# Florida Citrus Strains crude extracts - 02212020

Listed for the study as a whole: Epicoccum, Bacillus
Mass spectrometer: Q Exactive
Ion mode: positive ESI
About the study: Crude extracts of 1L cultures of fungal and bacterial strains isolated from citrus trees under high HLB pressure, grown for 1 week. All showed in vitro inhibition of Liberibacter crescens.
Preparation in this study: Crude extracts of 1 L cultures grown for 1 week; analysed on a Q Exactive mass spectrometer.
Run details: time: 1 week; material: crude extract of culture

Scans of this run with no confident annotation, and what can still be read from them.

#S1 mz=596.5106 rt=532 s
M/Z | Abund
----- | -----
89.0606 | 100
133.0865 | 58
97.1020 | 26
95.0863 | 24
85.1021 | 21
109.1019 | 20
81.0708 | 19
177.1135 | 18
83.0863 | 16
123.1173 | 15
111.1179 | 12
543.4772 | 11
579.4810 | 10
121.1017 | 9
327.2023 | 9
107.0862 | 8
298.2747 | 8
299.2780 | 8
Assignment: By mass alone: 133.0865 C6H13O3+, 97.1020 C7H13+, 95.0863 C7H11+, 89.0606 C4H9O2+, 85.1021 C6H13+.

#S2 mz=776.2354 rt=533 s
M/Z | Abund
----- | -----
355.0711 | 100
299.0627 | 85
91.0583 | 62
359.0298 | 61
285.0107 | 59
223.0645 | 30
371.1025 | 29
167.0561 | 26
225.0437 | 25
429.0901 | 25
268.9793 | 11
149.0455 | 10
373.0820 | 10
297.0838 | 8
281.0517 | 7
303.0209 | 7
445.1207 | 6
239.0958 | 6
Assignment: Likely siloxane background ion. Confidence 0.95.

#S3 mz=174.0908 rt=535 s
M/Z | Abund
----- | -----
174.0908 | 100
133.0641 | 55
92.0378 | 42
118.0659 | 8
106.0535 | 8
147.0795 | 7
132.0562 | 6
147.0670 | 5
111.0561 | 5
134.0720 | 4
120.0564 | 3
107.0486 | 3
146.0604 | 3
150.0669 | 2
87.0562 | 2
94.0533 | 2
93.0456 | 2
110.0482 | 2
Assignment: Mass differences fit HCN to 147.0795. By mass alone: 147.0670 C7H7N4+, 134.0720 C7H8N3+, 132.0562 C7H6N3+, 120.0564 C6H6N3+, 118.0659 C8H8N+.

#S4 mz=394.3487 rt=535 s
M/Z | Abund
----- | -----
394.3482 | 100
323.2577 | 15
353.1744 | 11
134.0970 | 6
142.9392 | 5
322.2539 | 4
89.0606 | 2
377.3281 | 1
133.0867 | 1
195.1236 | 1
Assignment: Best ion formula, uncertain: C28H44N+. The call may need more than this one scan.

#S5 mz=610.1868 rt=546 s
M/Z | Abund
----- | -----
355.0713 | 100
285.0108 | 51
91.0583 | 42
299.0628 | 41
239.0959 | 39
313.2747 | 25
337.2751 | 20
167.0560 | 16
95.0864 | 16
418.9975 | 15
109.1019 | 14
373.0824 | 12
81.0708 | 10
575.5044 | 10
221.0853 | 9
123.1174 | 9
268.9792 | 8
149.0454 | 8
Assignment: Likely siloxane background ion. Confidence 0.95.

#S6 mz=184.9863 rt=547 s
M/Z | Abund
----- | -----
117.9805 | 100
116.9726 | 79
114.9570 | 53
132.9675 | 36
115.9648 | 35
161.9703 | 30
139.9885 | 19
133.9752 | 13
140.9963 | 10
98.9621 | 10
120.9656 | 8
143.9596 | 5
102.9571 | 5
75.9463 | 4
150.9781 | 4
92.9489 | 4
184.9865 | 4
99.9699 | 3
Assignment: Likely inorganic or metal-containing ion. Confidence 0.80.

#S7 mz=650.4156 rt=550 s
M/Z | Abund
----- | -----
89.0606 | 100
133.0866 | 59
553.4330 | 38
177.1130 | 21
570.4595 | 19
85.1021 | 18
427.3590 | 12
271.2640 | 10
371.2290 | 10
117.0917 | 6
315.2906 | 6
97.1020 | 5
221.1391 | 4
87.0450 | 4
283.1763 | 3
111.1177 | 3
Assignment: Mass differences fit SO3 to 570.4595. Peaks explained: 553.4330 C29H61O9+, 133.0866 C6H13O3+, 89.0606 C4H9O2+. Tentatively CCCCCCCCCCCCCOCCOCCOCCOCCOCCOCCOCCOCCOS(=O)(=O)O or a related isomer (C29H60O12S, [M+NH4]+). Confidence 0.51.
Possible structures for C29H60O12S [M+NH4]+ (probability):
CCCCCCCCCCCCCOCCOCCOCCOCCOCCOCCOCCOCCOS(=O)(=O)O, p=40%
other, p=60%

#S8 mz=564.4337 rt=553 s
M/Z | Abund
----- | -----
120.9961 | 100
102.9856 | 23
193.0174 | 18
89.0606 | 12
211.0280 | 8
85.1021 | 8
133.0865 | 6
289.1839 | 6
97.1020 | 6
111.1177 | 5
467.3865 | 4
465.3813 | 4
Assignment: Peaks explained: 193.0174 C6H9O5S+, 120.9961 C3H5O3S+, 102.9856 C3H3O2S+. C30H62NO6S+; most likely C30H58O6S as [M+NH4]+. No structure assigned. Confidence 0.81.
Possible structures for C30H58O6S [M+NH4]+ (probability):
Propanoic acid, 3,3'-sulfonylbis-, didodecyl ester, CCCCCCCCCCCCOC(=O)CCS(=O)(=O)CCC(=O)OCCCCCCCCCCCC, p=46%
other, p=54%
